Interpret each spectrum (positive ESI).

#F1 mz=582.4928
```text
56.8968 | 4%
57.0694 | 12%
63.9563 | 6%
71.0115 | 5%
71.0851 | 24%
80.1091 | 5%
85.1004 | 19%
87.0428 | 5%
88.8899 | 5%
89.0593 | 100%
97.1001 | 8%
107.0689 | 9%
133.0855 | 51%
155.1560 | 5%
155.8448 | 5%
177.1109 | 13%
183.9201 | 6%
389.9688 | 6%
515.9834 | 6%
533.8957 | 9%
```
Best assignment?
Ion formula probably C31H68NO8+. This spectrum alone may not be enough to confirm it. Confidence 0.65. Observed at 21.3 min.
Chance of each structure for C31H64O8 [M+NH4]+: CCCCCCCCCCOCC(C)OCC(C)OCC(C)OCC(C)OCC(C)OCC(C)OCC(C)O (in silico) 7%; CCCCCCCCCCCCOCC(C)OCC(C)OCC(C)OCC(C)OCC(C)OCCOCCO 4%; CCCCCCCCCCCCCOCC(C)OCC(C)OCC(C)OCC(C)OCCOCCOCCO 3%; something else 86%
Peak assignments: 97.1001 C7H13+; 85.1004 C6H13+; 71.0851 C5H11+; 57.0694 C4H9+

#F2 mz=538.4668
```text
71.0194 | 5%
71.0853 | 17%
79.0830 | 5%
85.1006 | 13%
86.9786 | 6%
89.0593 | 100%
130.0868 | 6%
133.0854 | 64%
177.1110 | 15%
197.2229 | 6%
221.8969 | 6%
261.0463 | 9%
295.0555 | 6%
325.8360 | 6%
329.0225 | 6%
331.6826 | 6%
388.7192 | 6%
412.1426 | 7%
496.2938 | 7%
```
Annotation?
Ion formula probably C29H64NO7+. Confidence 0.79. Observed at 21.3 min.
Peak assignments: 85.1006 C6H13+; 71.0853 C5H11+

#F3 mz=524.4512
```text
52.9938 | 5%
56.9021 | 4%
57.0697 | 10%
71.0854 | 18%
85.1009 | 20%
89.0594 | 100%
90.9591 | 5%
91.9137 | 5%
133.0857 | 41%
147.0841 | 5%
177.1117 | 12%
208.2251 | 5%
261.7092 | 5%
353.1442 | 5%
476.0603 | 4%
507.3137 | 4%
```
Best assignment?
Tentatively CCCCCCCCCCCCCCCCOCCOCCOCCOCCOCCOCCO or a related isomer (C28H58O7, [M+NH4]+). Likely class: Organooxygen compounds. Confidence 0.64. Observed at 21.7 min.
Chance of each structure for C28H58O7 [M+NH4]+: CCCCCCCCCCCCCCCCOCCOCCOCCOCCOCCOCCO 64%; something else 36%
Peak assignments: 85.1009 C6H13+; 71.0854 C5H11+; 57.0697 C4H9+

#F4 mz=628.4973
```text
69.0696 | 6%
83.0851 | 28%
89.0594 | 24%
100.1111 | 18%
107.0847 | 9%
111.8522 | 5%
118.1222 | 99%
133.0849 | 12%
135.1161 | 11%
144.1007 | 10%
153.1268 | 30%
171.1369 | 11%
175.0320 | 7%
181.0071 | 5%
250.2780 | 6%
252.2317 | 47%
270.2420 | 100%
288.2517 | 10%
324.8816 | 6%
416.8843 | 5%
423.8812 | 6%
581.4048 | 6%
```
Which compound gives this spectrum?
Ion formula probably C32H70NO10+. This spectrum alone may not be enough to confirm it. Confidence 0.54. Observed at 22.0 min.
Peak assignments: 288.2517 C16H34NO3+; 270.2420 C16H32NO2+; 252.2317 C16H30NO+; 171.1369 C10H19O2+; 153.1268 C10H17O+; 135.1161 C10H15+; 133.0849 C6H13O3+; 107.0847 C8H11+; 89.0594 C4H9O2+; 83.0851 C6H11+; 69.0696 C5H9+

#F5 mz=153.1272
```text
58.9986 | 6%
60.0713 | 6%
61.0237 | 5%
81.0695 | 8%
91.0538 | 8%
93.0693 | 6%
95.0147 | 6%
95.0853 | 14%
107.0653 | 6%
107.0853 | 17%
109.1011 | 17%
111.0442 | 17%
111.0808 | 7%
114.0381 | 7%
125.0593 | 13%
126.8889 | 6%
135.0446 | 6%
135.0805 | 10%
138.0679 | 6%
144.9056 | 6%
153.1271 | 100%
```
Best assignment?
Composition C10H17O+; not identified further. Observed at 25.3 min.

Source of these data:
Source given for the study: environmental samples
MS platform: Q Exactive
Preparation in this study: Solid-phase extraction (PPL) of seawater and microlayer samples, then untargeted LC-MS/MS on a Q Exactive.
This injection: extract: solid-phase extraction (PPL); material: sea surface microlayer; setting: seaspray mesocosm
Project: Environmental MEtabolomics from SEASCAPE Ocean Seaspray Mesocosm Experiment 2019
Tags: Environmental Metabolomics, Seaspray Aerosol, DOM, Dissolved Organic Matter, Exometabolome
